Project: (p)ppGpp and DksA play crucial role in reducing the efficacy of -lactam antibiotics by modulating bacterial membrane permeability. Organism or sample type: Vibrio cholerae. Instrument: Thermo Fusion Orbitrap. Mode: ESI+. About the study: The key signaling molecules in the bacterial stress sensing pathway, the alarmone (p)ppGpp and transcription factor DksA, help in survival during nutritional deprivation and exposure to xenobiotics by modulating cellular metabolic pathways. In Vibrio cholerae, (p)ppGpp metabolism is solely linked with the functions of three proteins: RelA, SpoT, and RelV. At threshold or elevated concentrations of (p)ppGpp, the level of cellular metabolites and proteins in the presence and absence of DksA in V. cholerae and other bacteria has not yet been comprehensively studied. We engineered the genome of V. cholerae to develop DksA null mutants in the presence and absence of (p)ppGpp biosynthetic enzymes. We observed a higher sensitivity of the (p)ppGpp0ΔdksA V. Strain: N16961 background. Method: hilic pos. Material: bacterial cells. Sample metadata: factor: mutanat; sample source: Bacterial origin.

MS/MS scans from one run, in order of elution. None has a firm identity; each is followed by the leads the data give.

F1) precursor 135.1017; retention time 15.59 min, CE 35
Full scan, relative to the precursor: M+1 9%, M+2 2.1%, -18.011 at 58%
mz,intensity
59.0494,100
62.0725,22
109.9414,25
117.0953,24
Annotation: Likely formula C6H14O3 ([M+H]+, ion C6H15O3+).
Peak assignments: 59.0494 C3H7O+ loss of C3H8O2
Chance of each structure for C6H14O3 [M+H]+: 1,2,6-Hexanetriol, OCCCCC(O)CO 38%; Diglyme, COCCOCCOC 10%; poly(propylene glycol) macromolecule, CC(O)COC(C)CO 8%; not listed 44%

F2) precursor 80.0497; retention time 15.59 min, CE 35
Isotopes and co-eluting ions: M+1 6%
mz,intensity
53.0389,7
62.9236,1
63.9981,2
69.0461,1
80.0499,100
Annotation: Ion formula probably C5H6N+.
Peak assignments: 53.0389 C4H5+ loss of HCN; 80.0499 C5H6N+ precursor

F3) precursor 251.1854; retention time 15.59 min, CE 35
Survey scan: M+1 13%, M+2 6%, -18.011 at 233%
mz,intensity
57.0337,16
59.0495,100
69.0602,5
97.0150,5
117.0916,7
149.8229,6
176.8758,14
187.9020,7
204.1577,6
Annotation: [M+H]+ of C12H26O5; best candidate, uncertain: Tetrapropylene glycol, CC(O)COC(C)COC(C)COC(C)CO. Class: Organooxygen compounds.
Peak assignments: 57.0337 C3H5O+ loss of C9H22O4; 59.0495 C3H7O+ loss of C9H20O4; 117.0916 C6H13O2+ loss of C6H14O3
Chance of each structure for C12H26O5 [M+H]+: Tetrapropylene glycol, CC(O)COC(C)COC(C)COC(C)CO 52%; CC(O)COC(C)COCC(C)OCC(C)O 6%; 1-[2-[2-(2-hydroxypropoxy)propoxy]propoxy]propan-2-ol, CC(O)COCC(C)OCC(C)OCC(C)O 5%; CC(O)COCC(C)OC(C)COCC(C)O 5%; 3-[3-[3-(3-hydroxypropoxy)propoxy]propoxy]propan-1-ol, OCCCOCCCOCCCOCCCO 5%; not listed 27%

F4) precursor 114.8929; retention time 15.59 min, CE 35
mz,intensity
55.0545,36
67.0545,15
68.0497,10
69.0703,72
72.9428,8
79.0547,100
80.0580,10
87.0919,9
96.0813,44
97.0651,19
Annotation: Unassigned. The spectrum may be mixed.

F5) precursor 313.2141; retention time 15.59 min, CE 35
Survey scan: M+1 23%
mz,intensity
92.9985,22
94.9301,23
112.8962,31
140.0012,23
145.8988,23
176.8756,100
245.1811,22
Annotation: Ion formula C16H34KO3+; adduct and structure open. This ion alone may not settle the call. Much of the strong signal is not assigned to this ion.

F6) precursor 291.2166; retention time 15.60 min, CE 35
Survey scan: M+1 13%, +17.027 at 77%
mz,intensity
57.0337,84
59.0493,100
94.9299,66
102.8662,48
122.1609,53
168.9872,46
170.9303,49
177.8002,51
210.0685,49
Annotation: Ion formula probably C15H31O5+. Much of the strong signal is not assigned to this ion.

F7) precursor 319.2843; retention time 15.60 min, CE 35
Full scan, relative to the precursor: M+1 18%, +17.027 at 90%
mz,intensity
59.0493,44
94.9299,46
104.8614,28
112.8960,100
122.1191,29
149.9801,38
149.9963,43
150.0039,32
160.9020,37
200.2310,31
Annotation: Ion formula probably C18H39O4+. This ion alone may not settle the call. Much of the strong signal is not assigned to this ion.

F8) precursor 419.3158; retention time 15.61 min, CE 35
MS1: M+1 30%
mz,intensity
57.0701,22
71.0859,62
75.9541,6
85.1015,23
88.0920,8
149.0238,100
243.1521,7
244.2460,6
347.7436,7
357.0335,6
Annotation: Ranked ion formulas (unconfirmed): C26H43O4+ 0.81. Under C26H43O4+: fragment formulas: 149.0238 C8H5O3+, 85.1015 C6H13+, 71.0859 C5H11+, 57.0701 C4H9+.
